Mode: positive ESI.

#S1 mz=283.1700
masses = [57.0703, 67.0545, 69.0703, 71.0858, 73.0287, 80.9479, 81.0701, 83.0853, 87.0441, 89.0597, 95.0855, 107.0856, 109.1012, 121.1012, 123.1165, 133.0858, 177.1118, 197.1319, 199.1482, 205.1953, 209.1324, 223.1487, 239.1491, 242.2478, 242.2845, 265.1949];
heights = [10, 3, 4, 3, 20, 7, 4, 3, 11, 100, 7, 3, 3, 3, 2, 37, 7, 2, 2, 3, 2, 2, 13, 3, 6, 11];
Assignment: Low-mass fragments fit 95.0855 C7H11+, 89.0597 C4H9O2+, 87.0441 C4H7O2+, 73.0287 C3H5O2+, 57.0703 C4H9+. Observed at 301 s.

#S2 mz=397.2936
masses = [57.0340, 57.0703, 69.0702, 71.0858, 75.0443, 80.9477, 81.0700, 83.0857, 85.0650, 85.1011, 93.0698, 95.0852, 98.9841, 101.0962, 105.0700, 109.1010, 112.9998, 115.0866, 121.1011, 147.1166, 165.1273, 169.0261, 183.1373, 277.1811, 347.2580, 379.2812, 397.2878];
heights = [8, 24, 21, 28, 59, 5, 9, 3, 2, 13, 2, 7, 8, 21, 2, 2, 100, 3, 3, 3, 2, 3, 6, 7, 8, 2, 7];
ann = ["C3H5O+", "C4H9+", "C5H9+", "C5H11+", "C3H7O2+", "", "C6H9+", "", "", "C6H13+", "", "C7H11+", "", "C6H13O+", "", "", "", "", "", "", "", "", "C11H19O2+", "", "C22H35O3+ loss of CH6O2", "", ""]
Assignment: C23H41O5+; most likely C23H40O5 as [M+H]+. No structure assigned. This scan alone may not settle the call. Observed at 295 s.

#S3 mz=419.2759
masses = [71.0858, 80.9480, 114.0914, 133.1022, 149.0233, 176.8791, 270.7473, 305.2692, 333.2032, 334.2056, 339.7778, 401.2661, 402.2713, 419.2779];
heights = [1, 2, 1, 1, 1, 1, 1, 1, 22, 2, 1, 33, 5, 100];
ann = ["", "", "", "", "", "", "", "", "C18H30NaO4+ loss of C5H10O", "", "", "C23H38NaO4+ loss of H2O", "", "C23H40NaO5+ precursor"]
Assignment: Tentative composition C23H40NaO5+. Observed at 304 s.

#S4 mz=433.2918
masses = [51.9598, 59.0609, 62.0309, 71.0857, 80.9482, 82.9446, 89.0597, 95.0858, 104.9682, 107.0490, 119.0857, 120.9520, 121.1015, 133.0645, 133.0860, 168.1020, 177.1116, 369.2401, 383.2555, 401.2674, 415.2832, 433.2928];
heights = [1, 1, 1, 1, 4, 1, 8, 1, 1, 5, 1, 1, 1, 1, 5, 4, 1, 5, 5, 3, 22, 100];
ann = ["", "", "", "", "", "", "", "C7H11+", "", "C7H7O+", "C9H11+", "", "", "C9H9O+", "", "", "", "", "", "C23H38NaO4+ loss of CH4O", "C24H40NaO4+ loss of H2O", "C24H42NaO5+ precursor"]
Assignment: C24H42NaO5+; most likely C24H42O5 as [M+Na]+. No structure assigned. Observed at 309 s.

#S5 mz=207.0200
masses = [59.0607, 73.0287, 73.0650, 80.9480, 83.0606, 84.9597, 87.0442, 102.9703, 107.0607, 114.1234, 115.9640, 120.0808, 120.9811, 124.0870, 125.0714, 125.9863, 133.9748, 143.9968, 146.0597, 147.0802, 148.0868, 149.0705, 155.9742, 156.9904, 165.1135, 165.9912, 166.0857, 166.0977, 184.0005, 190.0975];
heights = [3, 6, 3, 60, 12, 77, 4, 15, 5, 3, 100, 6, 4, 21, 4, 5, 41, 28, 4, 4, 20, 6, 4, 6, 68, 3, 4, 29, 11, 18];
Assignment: Reads as inorganic or metal-containing ion. This scan alone may not settle the call. Observed at 299 s.

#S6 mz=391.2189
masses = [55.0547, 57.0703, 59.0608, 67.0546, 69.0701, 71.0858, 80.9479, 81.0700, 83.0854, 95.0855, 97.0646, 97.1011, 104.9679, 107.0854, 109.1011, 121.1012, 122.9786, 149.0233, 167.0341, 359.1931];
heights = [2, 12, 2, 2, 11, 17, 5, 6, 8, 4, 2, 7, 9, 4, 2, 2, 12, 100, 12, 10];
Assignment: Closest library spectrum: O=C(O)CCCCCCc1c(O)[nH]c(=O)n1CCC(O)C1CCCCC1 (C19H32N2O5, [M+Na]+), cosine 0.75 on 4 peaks; too weak to name it. Precursor loses CH4O to 359.1931. Low-mass fragments fit 97.1011 C7H13+, 83.0854 C6H11+, 81.0700 C6H9+, 71.0858 C5H11+, 69.0701 C5H9+, 57.0703 C4H9+. Observed at 308 s.

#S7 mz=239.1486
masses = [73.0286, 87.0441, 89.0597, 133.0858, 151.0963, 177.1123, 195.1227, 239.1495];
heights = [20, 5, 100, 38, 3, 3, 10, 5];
ann = ["C3H5O2+ loss of C7H18O4", "C4H7O2+ loss of C6H16O4", "C4H9O2+ from *CCOCCO", "C6H13O3+ from *CCOCCOCCO", "", "", "C8H19O5+ loss of C2H4O", "C10H23O6+ precursor"]
Assignment: [M+H]+ of C10H22O6, probably pentaethylene glycol, OCCOCCOCCOCCOCCO. Likely class: Organooxygen compounds. Observed at 297 s.
Ranked candidates for C10H22O6 [M+H]+: pentaethylene glycol, OCCOCCOCCOCCOCCO 0.88; not listed 0.12

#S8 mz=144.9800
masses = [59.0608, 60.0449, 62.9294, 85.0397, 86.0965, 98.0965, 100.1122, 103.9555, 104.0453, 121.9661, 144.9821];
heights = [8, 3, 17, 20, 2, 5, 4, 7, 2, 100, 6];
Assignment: Reads as inorganic or metal-containing ion. This scan alone may not settle the call. Observed at 303 s.

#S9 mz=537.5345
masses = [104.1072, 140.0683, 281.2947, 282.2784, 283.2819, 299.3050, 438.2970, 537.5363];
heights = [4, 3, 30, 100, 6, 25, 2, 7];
ann = ["C5H14NO+", "", "C18H37N2+", "C18H36NO+", "", "C18H39N2O+", "", "C34H69N2O2+ precursor"]
Assignment: [M+H]+ of C34H68N2O2; a weak lead is N-[2-(hexadecanoylamino)ethyl]hexadecanamide, CCCCCCCCCCCCCCCC(=O)NCCNC(=O)CCCCCCCCCCCCCCC or something close to it. Likely class: Fatty Acyls. Observed at 306 s.
Ranked candidates for C34H68N2O2 [M+H]+: N-[2-(hexadecanoylamino)ethyl]hexadecanamide, CCCCCCCCCCCCCCCC(=O)NCCNC(=O)CCCCCCCCCCCCCCC 0.68; not listed 0.32

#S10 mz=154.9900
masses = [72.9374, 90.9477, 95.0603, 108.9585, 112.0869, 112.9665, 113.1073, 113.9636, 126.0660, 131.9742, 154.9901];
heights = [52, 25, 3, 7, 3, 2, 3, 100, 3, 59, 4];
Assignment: Reads as inorganic or metal-containing ion. Observed at 294 s.

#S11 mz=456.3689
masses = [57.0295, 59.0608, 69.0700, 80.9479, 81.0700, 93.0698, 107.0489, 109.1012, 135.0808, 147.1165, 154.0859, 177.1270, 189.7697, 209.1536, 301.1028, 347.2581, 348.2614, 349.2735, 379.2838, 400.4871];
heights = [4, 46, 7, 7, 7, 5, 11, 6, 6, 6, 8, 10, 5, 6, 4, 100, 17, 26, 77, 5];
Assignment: Low-mass fragments fit 147.1165 C11H15+, 135.0808 C9H11O+, 109.1012 C8H13+, 81.0700 C6H9+, 69.0700 C5H9+, 59.0608 C2H7N2+. Observed at 305 s.

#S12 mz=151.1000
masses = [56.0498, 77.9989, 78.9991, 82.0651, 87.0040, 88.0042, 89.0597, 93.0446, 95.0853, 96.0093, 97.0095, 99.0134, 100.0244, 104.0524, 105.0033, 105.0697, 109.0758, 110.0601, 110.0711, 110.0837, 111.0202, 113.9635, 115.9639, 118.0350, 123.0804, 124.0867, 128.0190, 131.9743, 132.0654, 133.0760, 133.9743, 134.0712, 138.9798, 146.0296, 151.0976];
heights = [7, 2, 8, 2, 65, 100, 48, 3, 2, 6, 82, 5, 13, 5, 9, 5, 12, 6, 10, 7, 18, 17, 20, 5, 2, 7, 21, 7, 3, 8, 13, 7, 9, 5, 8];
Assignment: Low-mass fragments fit 110.0601 C6H8NO+, 56.0498 C3H6N+. Observed at 301 s.

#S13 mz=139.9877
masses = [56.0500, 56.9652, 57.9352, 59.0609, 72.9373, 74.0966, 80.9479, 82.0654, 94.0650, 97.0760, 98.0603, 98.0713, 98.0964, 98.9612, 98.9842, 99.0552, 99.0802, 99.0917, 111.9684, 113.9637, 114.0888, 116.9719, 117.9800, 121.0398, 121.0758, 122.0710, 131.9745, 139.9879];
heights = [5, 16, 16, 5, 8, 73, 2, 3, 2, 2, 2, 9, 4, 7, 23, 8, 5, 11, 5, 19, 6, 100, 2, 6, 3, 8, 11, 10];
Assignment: Reads as inorganic or metal-containing ion. This scan alone may not settle the call. Observed at 296 s.

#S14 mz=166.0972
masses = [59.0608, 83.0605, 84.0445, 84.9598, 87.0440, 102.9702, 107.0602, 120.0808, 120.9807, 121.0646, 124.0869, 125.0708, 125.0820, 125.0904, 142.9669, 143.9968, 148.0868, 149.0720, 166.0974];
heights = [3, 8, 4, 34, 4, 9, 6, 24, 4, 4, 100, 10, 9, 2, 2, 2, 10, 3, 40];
ann = ["", "C4H7N2+ loss of C4H5NO", "", "", "", "", "C6H7N2+ loss of C2H5NO", "", "", "", "C6H10N3+ loss of C2H2O", "C6H9N2O+ loss of C2H3N", "", "", "", "", "C8H10N3+ loss of H2O", "", "C8H12N3O+ precursor"]
Assignment: C8H12N3O+; most likely C8H11N3O as [M+H]+. No structure assigned. Observed at 304 s.

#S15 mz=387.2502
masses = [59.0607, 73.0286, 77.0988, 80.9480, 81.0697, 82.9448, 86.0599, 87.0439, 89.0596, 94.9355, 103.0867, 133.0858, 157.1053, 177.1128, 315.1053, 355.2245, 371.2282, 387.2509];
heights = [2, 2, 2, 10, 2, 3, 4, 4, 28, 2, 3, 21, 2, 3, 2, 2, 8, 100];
ann = ["", "C3H5O2+", "", "", "C6H9+", "", "", "C4H7O2+", "", "", "", "", "", "", "", "C21H32NaO3+ loss of CH4O", "", "C22H36NaO4+ precursor"]
Assignment: Tentative composition C22H36NaO4+. This scan alone may not settle the call. Observed at 296 s.
Ranked candidates for C22H36O4 [M+Na]+: Ciprostene (calcium salt), CCCCCC(O)C=CC1C(O)CC2(C)CC(=CCCCC(=O)O)CC12 0.12; not listed 0.88

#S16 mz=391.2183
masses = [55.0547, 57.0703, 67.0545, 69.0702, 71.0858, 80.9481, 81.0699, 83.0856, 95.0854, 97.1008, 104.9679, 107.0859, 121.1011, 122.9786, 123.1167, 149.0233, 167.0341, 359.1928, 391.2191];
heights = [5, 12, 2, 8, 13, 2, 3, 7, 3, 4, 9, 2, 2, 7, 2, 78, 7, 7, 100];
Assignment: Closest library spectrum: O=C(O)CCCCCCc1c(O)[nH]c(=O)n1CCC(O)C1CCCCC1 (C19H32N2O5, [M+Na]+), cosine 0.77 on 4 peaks; too weak to name it. Low-mass fragments fit 97.1008 C7H13+, 83.0856 C6H11+, 71.0858 C5H11+, 69.0702 C5H9+, 57.0703 C4H9+, 55.0547 C4H7+. Observed at 296 s.

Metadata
Source given for the study: environmental samples
Acquired on: Q Exactive
Preparation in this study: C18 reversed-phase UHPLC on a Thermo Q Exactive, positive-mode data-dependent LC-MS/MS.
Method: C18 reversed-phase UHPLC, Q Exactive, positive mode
Title: EMP 500 Metabolomics
Repository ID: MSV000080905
